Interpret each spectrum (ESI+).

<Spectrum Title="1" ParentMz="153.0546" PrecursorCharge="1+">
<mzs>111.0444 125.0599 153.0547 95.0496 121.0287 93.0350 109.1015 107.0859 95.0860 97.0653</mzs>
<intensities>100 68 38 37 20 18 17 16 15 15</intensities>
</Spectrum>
Ion C8H9O3+, likely [M+H]+ of C8H8O3; structure open. Retention 24 s.
Peak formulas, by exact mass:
- 153.0547 precursor
- 125.0599 C7H9O2+ loss of CO
- 121.0287 C7H5O2+ loss of CH4O
- 111.0444 C6H7O2+ loss of C2H2O
- 97.0653 C6H9O+ loss of C2O2
- 95.0496 C6H7O+ loss of C2H2O2

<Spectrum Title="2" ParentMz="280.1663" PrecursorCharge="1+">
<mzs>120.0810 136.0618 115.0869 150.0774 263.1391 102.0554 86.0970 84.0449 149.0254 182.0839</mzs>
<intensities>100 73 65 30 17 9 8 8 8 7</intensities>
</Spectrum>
Best ion formula, uncertain: C14H22N3O3+. A better scan would help confirm this. Retention 32 s.
Peak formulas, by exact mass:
- 263.1391 C14H19N2O3+ loss of NH3
- 120.0810 C8H10N+ loss of C6H12N2O3
- 115.0869 C5H11N2O+ loss of C9H11NO2
- 102.0554 C4H8NO2+ loss of C10H14N2O
- 86.0970 C5H12N+ loss of C9H10N2O3
- 84.0449 C4H6NO+ loss of C10H16N2O2

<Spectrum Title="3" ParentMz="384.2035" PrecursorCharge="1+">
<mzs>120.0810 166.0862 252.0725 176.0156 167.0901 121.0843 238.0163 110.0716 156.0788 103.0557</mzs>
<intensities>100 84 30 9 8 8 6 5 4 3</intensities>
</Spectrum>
By mass alone: 120.0810 C8H10N+, 110.0716 C5H8N3+. Commonly read as 120.0810 (phenylalanine immonium), though other structures fit. Formula: undetermined. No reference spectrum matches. Retention 36 s.

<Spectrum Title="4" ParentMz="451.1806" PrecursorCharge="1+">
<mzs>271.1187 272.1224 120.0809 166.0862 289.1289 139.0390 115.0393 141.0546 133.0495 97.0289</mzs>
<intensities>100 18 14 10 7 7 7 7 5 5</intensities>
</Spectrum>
Mass differences fit C6H12O6 to 271.1187. By mass alone: 141.0546 C7H9O3+, 139.0390 C7H7O3+, 133.0495 C5H9O4+, 120.0809 C8H10N+, 115.0393 C5H7O3+, 97.0289 C5H5O2+. Formula: undetermined. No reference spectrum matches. Retention 37 s.

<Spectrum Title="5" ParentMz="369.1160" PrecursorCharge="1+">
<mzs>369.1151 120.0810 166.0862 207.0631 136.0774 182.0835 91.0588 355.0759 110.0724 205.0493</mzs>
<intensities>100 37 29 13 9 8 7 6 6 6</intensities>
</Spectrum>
Mass differences fit C6H10O5 to 207.0631. By mass alone: 120.0810 C8H10N+. Commonly read as 120.0810 (phenylalanine immonium), though other structures fit. Formula: undetermined. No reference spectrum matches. Retention 38 s.

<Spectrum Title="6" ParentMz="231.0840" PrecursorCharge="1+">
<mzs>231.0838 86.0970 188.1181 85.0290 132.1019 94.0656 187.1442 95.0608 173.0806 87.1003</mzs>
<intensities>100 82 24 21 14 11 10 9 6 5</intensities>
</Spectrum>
By mass alone: 95.0608 C5H7N2+, 94.0656 C6H8N+. Formula: undetermined. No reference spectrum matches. Retention 40 s.

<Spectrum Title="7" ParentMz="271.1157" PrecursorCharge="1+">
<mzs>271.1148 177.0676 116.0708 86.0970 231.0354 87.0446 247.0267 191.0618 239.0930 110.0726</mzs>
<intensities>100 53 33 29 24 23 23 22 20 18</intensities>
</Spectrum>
By mass alone: 116.0708 C5H10NO2+, 87.0446 C4H7O2+, 86.0970 C5H12N+. Commonly read as 86.0970 (leucine or isoleucine immonium), though other structures fit. Formula: undetermined. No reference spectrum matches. Retention 41 s.

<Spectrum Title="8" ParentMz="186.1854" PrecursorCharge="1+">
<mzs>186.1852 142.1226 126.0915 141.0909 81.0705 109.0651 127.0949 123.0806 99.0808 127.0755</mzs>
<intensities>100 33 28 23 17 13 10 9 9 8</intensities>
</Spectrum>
Best ion formula, uncertain: C11H24NO+. This spectrum alone may not be enough to confirm it. Retention 42 s.

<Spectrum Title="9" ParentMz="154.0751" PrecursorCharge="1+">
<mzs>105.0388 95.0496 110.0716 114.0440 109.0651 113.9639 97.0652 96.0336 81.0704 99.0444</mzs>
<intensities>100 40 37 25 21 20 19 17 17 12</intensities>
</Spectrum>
By mass alone: 109.0651 C7H9O+, 99.0444 C5H7O2+, 97.0652 C6H9O+, 95.0496 C6H7O+, 81.0704 C6H9+. Formula: undetermined. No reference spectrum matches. Retention 44 s.

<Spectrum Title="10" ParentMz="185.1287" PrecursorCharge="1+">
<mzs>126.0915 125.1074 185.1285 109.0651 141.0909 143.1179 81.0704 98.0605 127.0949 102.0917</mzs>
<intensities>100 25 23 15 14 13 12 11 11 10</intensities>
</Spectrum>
Ion C9H17N2O2+, likely [M+H]+ of C9H16N2O2; structure open. Retention 44 s.
Possible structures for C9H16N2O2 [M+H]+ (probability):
- N-[3-(2-oxopyrrolidin-1-yl)propyl]acetamide, CC(=O)NCCCN1CCCC1=O: 27%
- N-(4-acetamidobutyl)prop-2-enamide, C=CC(=O)NCCCCNC(C)=O (in silico): 4%
- not listed: 69%
Peak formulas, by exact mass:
- 185.1285 precursor
- 143.1179 C7H15N2O+ loss of C2H2O
- 141.0909 C8H13O2+ loss of CH4N2
- 126.0915 C7H12NO+ loss of C2H5NO
- 109.0651 C7H9O+ loss of C2H8N2O
- 102.0917 C5H12NO+ loss of C4H5NO
- 98.0605 C5H8NO+ loss of C4H9NO
- 81.0704 C6H9+ loss of C3H8N2O2

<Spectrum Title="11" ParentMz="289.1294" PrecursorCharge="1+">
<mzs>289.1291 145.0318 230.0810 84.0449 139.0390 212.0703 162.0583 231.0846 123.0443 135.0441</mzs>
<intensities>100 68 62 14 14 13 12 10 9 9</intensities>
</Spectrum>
Best ion formula, uncertain: C14H17N4O3+. Retention 47 s.
Peak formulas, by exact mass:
- 289.1291 precursor
- 230.0810 C13H12NO3+ loss of CH5N3
- 212.0703 C13H10NO2+ loss of CH7N3O
- 139.0390 C7H7O3+ loss of C7H10N4
- 135.0441 C8H7O2+ loss of C6H10N4O
- 123.0443 C7H7O2+ loss of C7H10N4O
- 84.0449 C4H6NO+

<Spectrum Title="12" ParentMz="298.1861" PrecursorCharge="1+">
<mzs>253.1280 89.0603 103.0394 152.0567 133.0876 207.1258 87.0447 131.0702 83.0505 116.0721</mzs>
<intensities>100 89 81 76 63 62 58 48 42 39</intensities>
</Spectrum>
Mass differences fit C2H7N to 253.1280. By mass alone: 89.0603 C4H9O2+, 87.0447 C4H7O2+. Commonly read as 89.0603 (polyethylene glycol unit), though other structures fit. Formula candidates: C12H28NO7+ 0.22. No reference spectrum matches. Retention 48 s.

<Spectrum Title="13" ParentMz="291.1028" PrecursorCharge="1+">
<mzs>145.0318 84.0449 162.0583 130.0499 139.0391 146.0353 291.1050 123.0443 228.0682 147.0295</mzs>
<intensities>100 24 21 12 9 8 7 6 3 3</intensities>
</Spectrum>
[M+H]+ of C11H18N2O5S; a weak lead is Glutamyl-S-allylcysteine, C=CCSCC(NC(=O)CCC(N)C(=O)O)C(=O)O or something close to it. Retention 54 s.
Possible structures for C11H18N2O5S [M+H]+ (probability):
- Glutamyl-S-allylcysteine, C=CCSCC(NC(=O)CCC(N)C(=O)O)C(=O)O: 14%
- CC=CSCC(NC(=O)CCC(N)C(=O)O)C(=O)O: 11%
- not listed: 75%
Peak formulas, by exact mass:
- 162.0583 C6H12NO2S+ loss of C5H7NO3
- 145.0318 C6H9O2S+ loss of C5H10N2O3
- 139.0391 C7H7O3+ loss of C4H12N2O2S
- 130.0499 C5H8NO3+ loss of C6H11NO2S
- 123.0443 C7H7O2+ loss of C4H12N2O3S
- 84.0449 C4H6NO+

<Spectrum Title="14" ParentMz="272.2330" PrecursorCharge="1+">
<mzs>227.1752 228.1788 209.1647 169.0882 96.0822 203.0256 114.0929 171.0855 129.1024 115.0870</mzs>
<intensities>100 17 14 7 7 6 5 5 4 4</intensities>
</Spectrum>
Mass differences fit C2H7N to 227.1752. Formula candidates: C14H30N3O2+ 0.13. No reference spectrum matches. Retention 55 s.

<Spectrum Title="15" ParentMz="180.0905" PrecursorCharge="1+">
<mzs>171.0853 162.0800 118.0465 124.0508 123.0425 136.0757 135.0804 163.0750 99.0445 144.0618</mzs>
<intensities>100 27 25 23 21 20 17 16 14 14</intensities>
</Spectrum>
Mass differences fit H2O to 162.0800. By mass alone: 136.0757 C8H10NO+, 135.0804 C9H11O+. Commonly read as 136.0757 (tyrosine immonium), though other structures fit. Formula: undetermined. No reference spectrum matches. Retention 56 s.

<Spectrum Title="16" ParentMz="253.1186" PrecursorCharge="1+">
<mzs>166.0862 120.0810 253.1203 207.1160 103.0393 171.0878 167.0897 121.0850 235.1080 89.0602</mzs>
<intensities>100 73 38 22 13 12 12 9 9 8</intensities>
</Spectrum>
[M+H]+ of C12H16N2O4; probably Ser-phe, NC(CO)C(=O)NC(Cc1ccccc1)C(=O)O or a near isomer. Class: Carboxylic acids and derivatives. Retention 58 s.
Possible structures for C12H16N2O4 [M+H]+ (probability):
- Ser-phe, NC(CO)C(=O)NC(Cc1ccccc1)C(=O)O: 88%
- not listed: 12%
Peak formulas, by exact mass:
- 253.1203 precursor
- 235.1080 C12H15N2O3+ loss of H2O
- 166.0862 C9H12NO2+ loss of C3H5NO2
- 120.0810 C8H10N+ loss of C4H7NO4
- 103.0393 C4H7O3+ loss of C8H10N2O
- 89.0602 C4H9O2+ loss of C8H8N2O2

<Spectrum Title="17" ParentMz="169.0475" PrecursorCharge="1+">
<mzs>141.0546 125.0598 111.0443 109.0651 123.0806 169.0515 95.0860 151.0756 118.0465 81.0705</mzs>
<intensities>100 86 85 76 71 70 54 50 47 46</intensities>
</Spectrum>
By mass alone: 141.0546 C7H9O3+. Formula: undetermined. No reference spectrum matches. Retention 58 s.

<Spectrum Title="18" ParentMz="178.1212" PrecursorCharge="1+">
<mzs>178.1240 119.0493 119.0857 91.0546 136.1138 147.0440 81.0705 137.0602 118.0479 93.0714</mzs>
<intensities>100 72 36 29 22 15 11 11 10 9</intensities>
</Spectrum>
By mass alone: 119.0857 C9H11+, 91.0546 C7H7+, 81.0705 C6H9+. Commonly read as 91.0546 (benzyl or tropylium), though other structures fit. Formula: undetermined. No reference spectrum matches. Retention 66 s.

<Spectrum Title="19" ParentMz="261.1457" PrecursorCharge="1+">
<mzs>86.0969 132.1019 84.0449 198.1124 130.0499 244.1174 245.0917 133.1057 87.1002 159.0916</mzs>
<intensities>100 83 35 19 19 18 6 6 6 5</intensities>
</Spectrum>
[M+H]+ of C11H20N2O5; a weak lead is gamma-Glutamylleucine, CC(C)CC(NC(=O)CCC(N)C(=O)O)C(=O)O or something close to it. Class: Carboxylic acids and derivatives. Retention 76 s.
Possible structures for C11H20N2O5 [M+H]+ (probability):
- gamma-Glutamylleucine, CC(C)CC(NC(=O)CCC(N)C(=O)O)C(=O)O: 54%
- gamma-Glu-Ile, CCC(C)C(NC(=O)CCC(N)C(=O)O)C(=O)O: 14%
- not listed: 32%
Peak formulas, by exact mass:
- 244.1174 C11H18NO5+ loss of NH3
- 198.1124 C10H16NO3+ loss of CH5NO2
- 159.0916 C10H11N2+ loss of CH10O5
- 132.1019 C6H14NO2+ loss of C5H7NO3
- 130.0499 C5H8NO3+ loss of C6H13NO2
- 86.0969 C5H12N+ loss of C6H9NO5
- 84.0449 C4H6NO+ loss of C7H15NO4

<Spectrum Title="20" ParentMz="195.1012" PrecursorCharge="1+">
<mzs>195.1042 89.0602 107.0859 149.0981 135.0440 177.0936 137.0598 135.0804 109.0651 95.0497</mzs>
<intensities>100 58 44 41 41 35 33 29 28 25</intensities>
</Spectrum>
Mass differences fit C2H4O2 to 135.0804. By mass alone: 135.0804 C9H11O+, 109.0651 C7H9O+, 107.0859 C8H11+, 95.0497 C6H7O+, 89.0602 C4H9O2+. Commonly read as 89.0602 (polyethylene glycol unit), though other structures fit. Formula: undetermined. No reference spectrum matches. Retention 79 s.

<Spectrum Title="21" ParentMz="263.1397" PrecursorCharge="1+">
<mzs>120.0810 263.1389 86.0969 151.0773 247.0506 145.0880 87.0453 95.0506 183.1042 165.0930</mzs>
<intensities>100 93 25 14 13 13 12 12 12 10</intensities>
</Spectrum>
Ion C14H19N2O3+, likely [M+H]+ of C14H18N2O3; structure open. Class: Carboxylic acids and derivatives. A better scan would help confirm this. Retention 85 s.
Peak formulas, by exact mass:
- 263.1389 precursor
- 183.1042 C13H13N+•
- 145.0880 C10H11N+•
- 120.0810 C8H10N+ loss of C6H9NO3
- 86.0969 C5H12N+ loss of C9H7NO3

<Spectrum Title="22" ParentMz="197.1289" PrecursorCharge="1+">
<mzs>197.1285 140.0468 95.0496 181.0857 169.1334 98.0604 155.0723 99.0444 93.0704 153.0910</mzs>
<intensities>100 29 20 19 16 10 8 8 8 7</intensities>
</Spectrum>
Best ion formula, uncertain: C10H17N2O2+. Retention 94 s.
Peak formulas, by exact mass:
- 197.1285 precursor
- 169.1334 C9H17N2O+ loss of CO
- 153.0910 C9H13O2+ loss of CH4N2
- 99.0444 C5H7O2+ loss of C5H10N2
- 98.0604 C5H8NO+ loss of C5H9NO
- 95.0496 C6H7O+ loss of C4H10N2O
- 93.0704 C7H9+ loss of C3H8N2O2

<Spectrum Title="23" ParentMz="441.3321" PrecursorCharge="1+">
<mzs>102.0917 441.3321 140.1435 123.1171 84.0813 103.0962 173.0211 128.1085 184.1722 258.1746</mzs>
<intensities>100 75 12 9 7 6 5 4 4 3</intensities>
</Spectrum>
Ion C24H45N2O5+, likely [M+H]+ of C24H44N2O5; structure open. Class: Piperidines. Retention 100 s.
Possible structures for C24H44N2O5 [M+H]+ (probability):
- CC1(C)CC(OC(=O)CCC(=O)OC2CC(C)(C)N(CCO)C(C)(C)C2)CC(C)(C)N1 (in silico): 16%
- not listed: 84%
Peak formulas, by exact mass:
- 441.3321 precursor
- 140.1435 C9H18N+
- 123.1171 C9H15+
- 102.0917 C5H12NO+
- 84.0813 C5H10N+

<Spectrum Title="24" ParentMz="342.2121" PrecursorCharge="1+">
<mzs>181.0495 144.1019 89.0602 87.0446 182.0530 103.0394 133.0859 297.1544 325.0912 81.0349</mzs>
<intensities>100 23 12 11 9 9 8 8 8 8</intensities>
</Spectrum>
Best ion formula, uncertain: C14H32NO8+. Retention 101 s.
Peak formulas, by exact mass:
- 297.1544 C12H25O8+ loss of C2H7N
- 181.0495 C9H9O4+ loss of C5H23NO4
- 133.0859 C6H13O3+
- 103.0394 C4H7O3+
- 89.0602 C4H9O2+
- 87.0446 C4H7O2+

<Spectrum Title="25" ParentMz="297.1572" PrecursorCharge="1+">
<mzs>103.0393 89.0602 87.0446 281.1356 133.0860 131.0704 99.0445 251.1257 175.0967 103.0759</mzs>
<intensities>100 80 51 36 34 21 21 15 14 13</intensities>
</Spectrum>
Reads as magnesium adduct ion (MgC17H23NO2+). Retention 101 s.

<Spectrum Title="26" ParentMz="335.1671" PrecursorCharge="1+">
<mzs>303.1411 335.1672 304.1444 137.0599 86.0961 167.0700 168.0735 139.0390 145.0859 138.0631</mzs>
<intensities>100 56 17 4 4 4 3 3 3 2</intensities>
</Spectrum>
Mass differences fit CH4O to 303.1411. Formula candidates: C19H27O3S+ 0.26. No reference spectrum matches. Retention 106 s.

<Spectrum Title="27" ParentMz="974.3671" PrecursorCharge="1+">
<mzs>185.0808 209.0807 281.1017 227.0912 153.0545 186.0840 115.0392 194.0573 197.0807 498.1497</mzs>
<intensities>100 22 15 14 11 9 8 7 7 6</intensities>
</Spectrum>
Best ion formula, uncertain: C40H64NO26+. Retention 112 s.
Peak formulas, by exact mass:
- 498.1497 C36H20NO2+
- 281.1017 C14H17O6+
- 227.0912 C11H15O5+
- 209.0807 C11H13O4+
- 197.0807 C10H13O4+
- 185.0808 C9H13O4+
- 153.0545 C8H9O3+
- 115.0392 C5H7O3+

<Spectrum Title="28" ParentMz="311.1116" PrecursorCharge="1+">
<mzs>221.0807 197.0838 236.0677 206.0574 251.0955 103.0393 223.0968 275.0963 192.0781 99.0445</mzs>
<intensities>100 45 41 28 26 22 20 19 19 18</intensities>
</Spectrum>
Best ion formula, uncertain: C15H19O7+. Retention 113 s.
Peak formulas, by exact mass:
- 236.0677 C12H12O5+•
- 223.0968 C12H15O4+ loss of C3H4O3
- 221.0807 C12H13O4+ loss of C3H6O3
- 206.0574 C11H10O4+•
- 192.0781 C11H12O3+•
- 103.0393 C4H7O3+
- 99.0445 C5H7O2+

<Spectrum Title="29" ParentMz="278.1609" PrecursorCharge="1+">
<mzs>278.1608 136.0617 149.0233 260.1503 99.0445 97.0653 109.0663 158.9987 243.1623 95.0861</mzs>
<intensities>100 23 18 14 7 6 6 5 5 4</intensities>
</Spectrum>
Mass differences fit H2O to 260.1503. By mass alone: 136.0617 C5H6N5+, 99.0445 C5H7O2+, 97.0653 C6H9O+, 95.0861 C7H11+. Commonly read as 136.0617 (protonated adenine), though other structures fit. Formula: undetermined. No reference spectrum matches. Retention 120 s.

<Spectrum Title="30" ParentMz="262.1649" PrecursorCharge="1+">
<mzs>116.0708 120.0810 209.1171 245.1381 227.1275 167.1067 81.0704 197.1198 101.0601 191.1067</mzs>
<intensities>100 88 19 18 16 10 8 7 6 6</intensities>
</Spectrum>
Best ion formula, uncertain: C12H24NO5+. Retention 120 s.
Peak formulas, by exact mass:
- 245.1381 C12H21O5+ loss of NH3
- 227.1275 C12H19O4+ loss of H2O + NH3
- 209.1171 C12H17O3+ loss of 2 H2O + NH3
- 191.1067 C12H15O2+ loss of H9NO3
- 167.1067 C10H15O2+ loss of C2H9NO3
- 120.0810 C8H10N+ loss of C4H14O5
- 116.0708 C5H10NO2+ loss of C7H14O3
- 101.0601 C5H9O2+ loss of C7H15NO3
- 81.0704 C6H9+ loss of C6H15NO5

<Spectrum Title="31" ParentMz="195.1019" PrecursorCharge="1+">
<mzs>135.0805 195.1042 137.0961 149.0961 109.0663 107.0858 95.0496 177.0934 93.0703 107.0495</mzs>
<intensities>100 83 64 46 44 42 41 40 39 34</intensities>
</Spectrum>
Mass differences fit CH2O2 to 149.0961, C2H4O2 to 135.0805. Formula candidates: C11H15O3+ 0.88. Under C11H15O3+: peaks explained: 149.0961 C10H13O+, 137.0961 C9H13O+, 135.0805 C9H11O+, 107.0858 C8H11+, 107.0495 C7H7O+, 95.0496 C6H7O+, 93.0703 C7H9+. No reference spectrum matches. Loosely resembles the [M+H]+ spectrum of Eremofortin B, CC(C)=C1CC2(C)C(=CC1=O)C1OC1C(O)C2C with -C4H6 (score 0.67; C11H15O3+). Retention 125 s.

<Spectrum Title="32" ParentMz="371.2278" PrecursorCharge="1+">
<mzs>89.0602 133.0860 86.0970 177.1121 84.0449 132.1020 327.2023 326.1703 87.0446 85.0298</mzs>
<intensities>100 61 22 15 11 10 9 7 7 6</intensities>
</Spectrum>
By mass alone: 133.0860 C6H13O3+, 132.1020 C6H14NO2+, 89.0602 C4H9O2+, 87.0446 C4H7O2+, 86.0970 C5H12N+, 84.0449 C4H6NO+. Commonly read as 133.0860 (polyethylene glycol unit), 89.0602 (polyethylene glycol unit), 86.0970 (leucine or isoleucine immonium), though other structures fit. Formula: undetermined. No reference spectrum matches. Retention 127 s.

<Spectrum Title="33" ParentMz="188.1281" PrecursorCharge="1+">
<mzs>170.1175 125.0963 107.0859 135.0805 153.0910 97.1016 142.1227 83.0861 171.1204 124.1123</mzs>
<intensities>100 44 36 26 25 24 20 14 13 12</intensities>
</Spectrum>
[M+H]+ of C9H17NO3; best candidate, uncertain: 9-amino-9-oxononanoic acid, NC(=O)CCCCCCCC(=O)O. Class: Fatty Acyls. Retention 131 s.
Possible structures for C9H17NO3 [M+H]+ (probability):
- 9-amino-9-oxononanoic acid, NC(=O)CCCCCCCC(=O)O: 52%
- 8-amino-7-oxononanoic acid, CC(N)C(=O)CCCCCC(=O)O: 7%
- 8-amino-2-methyl-8-oxooctanoic acid, CC(CCCCCC(N)=O)C(=O)O: 5%
- not listed: 36%
Peak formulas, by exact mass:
- 170.1175 C9H16NO2+ loss of H2O
- 153.0910 C9H13O2+ loss of H2O + NH3
- 142.1227 C8H16NO+ loss of CH2O2
- 135.0805 C9H11O+ loss of 2 H2O + NH3
- 124.1123 C8H14N+ loss of CH2O2 + H2O
- 107.0859 C8H11+ loss of CH7NO3
- 97.1016 C7H13+ loss of C2H5NO3
- 83.0861 C6H11+ loss of C3H7NO3

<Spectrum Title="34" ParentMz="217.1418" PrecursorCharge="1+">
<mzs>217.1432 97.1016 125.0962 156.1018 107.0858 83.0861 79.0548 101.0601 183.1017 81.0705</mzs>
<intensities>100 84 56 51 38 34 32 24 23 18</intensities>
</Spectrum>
By mass alone: 156.1018 C8H14NO2+, 101.0601 C5H9O2+. Formula: undetermined. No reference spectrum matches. Retention 132 s.

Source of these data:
Sample origin: Homo sapiens
MS platform: Q Exactive
Preparation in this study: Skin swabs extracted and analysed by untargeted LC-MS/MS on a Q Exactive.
Sample metadata: material: skin swab
Data set: MS Person Group 2
Repository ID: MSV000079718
